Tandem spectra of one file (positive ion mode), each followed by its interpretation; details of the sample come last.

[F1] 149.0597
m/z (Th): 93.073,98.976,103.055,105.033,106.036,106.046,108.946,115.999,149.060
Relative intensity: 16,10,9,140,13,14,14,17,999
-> Tentatively Cinnamic acid, O=C(O)C=Cc1ccccc1 (C9H8O2, [M+H]+). (p = 0.61). Retention time: 2.6 min.
Structure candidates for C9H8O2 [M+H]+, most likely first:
- Cinnamic acid, O=C(O)C=Cc1ccccc1, p=61%
- Vinyl benzoate, C=COC(=O)c1ccccc1, p=8%
- something else, p=31%
Peaks:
- 103.055 C8H7+ (loss of CH2O2)
- 105.033 C7H5O+ (loss of C2H4O)
- 149.060 C9H9O2+ precursor

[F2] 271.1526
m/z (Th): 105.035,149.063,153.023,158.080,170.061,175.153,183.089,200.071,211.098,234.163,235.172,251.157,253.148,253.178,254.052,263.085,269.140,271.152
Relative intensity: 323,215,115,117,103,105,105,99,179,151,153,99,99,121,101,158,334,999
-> Ion formula probably C12H24NaO5+. Another ion of the same compound would help confirm this. Retention time: 3.1 min.

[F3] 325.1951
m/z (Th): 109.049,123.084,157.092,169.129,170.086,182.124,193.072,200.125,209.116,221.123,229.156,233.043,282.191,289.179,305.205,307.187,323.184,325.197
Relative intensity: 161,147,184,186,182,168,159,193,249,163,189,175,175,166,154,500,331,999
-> Mass differences fit H2O to 307.187, HNCO to 282.191. Ranked ion formulas (unconfirmed): C13H29N2O7+ 0.13. Retention time: 3.7 min.

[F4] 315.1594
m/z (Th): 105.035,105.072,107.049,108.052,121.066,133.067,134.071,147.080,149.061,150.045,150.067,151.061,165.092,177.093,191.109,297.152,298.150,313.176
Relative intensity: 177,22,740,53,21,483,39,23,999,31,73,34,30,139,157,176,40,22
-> [M+H]+ of C19H22O4; probably Platyphyllonol, O=C(CCc1ccc(O)cc1)CC(O)CCc1ccc(O)cc1 or a near isomer. Class: Diarylheptanoids. (p = 0.83). Retention time: 3.7 min.
Structure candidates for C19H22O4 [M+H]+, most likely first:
- Platyphyllonol, O=C(CCc1ccc(O)cc1)CC(O)CCc1ccc(O)cc1, p=18%
- something else, p=82%
Peaks:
- 105.035 C7H5O+
- 107.049 C7H7O+
- 133.067 C9H9O+ (loss of C10H14O3)
- 149.061 C9H9O2+ (loss of C10H14O2)
- 177.093 C11H13O2+ (loss of C8H10O2)

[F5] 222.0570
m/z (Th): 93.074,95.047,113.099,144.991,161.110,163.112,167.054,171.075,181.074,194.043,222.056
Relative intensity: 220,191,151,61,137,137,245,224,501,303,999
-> Ion formula probably C9H13NNaO2S+. Another ion of the same compound would help confirm this. Retention time: 3.8 min.

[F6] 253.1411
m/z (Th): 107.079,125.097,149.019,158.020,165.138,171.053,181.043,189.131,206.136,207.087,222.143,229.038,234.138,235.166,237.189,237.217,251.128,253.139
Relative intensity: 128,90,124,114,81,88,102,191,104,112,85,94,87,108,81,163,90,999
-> Ion formula probably C12H22NaO4+. Another ion of the same compound would help confirm this. Retention time: 3.8 min.

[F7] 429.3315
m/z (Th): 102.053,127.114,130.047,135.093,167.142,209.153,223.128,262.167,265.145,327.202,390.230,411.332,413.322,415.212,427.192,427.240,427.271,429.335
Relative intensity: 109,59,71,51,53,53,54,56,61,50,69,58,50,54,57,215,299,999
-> Ion formula probably C23H45N2O5+. A better scan would help confirm this. Retention time: 4.4 min.

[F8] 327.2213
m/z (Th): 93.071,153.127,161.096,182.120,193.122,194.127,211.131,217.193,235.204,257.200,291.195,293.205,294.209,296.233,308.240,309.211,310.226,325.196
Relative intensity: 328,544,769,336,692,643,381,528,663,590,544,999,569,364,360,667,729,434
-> Mass differences fit H2O to 309.211. Small ions: 93.071 C7H9+. Retention time: 5.1 min.

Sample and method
Source: Homo sapiens
Acquired on: maXis
Study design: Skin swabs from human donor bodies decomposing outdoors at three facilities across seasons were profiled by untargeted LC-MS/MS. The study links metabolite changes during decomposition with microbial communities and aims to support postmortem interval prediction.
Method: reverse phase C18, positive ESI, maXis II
Material: skin swab
Treatment: decomposition of donor body outdoors
Extract: 80% methanol
Clinical group: deceased
Title: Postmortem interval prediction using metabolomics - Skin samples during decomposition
